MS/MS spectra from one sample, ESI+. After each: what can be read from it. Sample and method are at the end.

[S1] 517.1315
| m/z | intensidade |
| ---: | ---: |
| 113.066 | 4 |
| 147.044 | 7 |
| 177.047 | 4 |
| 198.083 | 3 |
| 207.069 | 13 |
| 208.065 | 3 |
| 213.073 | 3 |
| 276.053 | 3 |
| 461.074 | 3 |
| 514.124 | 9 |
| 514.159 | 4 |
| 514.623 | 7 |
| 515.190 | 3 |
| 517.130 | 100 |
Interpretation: Best ion formula, uncertain: C23H26NaO12+. This ion alone may not settle the call. RT = 154 s

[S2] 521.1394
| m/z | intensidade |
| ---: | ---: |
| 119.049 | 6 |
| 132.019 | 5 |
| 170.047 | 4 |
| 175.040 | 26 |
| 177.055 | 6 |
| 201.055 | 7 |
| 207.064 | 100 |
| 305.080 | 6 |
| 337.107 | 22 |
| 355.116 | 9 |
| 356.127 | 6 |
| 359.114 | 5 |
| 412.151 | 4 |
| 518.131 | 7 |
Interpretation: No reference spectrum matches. Formula candidates: C23H25N2O12+ (85% of fragment height); C15H31N4O12P2+ (92% of fragment height). RT = 175 s

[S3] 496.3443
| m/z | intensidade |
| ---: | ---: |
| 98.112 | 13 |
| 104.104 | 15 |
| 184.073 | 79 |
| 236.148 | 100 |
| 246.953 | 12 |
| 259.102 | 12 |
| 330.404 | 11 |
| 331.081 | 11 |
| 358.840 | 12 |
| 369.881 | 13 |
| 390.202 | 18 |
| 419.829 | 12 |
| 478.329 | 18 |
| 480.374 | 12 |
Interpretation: Ion formula C24H51NO7P+; adduct and structure open. A better scan would help confirm this. RT = 438 s

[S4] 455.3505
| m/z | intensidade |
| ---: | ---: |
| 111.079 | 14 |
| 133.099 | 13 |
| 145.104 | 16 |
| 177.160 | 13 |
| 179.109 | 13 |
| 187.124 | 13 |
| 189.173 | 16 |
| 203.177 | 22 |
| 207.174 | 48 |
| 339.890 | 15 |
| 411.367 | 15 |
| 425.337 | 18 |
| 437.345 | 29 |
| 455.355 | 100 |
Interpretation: Ion formula C30H47O3+; adduct and structure open. RT = 495 s

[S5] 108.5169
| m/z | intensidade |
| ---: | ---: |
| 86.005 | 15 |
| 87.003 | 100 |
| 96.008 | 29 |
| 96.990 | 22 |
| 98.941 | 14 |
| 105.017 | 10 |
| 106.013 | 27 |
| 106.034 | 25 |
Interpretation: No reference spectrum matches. No formula scored well. RT = 506 s

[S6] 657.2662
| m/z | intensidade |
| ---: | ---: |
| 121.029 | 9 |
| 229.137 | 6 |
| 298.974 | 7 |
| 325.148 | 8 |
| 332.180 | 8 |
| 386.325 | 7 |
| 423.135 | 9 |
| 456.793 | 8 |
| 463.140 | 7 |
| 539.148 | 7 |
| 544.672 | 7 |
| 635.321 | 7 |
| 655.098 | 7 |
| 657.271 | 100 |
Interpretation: Ion formula C37H38N4NaO6+; adduct and structure open. This ion alone may not settle the call. RT = 628 s

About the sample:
Source: Citrus sinensis
Mass spectrometer: maXis 4G
Preparation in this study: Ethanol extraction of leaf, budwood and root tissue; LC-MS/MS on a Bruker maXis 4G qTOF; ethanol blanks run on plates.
Disease rating: 5
Genotype: rootstock Swingle
Material: Budwood
Extract: ethanol
Setting: orchard grove
Strain: Valencia scion
Health: Sick
Study: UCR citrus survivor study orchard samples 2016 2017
